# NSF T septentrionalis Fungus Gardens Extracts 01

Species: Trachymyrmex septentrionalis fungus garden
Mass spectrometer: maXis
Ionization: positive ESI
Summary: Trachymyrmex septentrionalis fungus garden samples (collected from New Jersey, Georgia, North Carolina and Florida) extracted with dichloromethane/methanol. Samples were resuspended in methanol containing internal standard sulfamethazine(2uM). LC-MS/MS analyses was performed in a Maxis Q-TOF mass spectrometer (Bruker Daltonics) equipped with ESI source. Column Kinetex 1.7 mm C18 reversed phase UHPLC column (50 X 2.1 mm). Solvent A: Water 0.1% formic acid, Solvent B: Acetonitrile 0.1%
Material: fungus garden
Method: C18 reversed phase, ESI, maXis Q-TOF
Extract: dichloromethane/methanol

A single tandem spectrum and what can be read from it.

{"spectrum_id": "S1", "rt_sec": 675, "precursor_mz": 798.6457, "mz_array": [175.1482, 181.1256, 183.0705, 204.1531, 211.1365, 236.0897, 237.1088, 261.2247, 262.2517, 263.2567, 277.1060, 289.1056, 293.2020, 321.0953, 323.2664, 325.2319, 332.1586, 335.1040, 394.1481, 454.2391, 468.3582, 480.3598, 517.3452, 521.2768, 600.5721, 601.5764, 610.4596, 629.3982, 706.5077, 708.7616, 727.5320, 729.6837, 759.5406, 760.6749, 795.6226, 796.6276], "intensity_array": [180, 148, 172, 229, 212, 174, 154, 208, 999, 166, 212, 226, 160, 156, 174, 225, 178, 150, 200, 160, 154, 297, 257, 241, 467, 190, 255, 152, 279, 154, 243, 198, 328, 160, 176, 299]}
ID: Best ion formula, uncertain: C46H88NO9+.
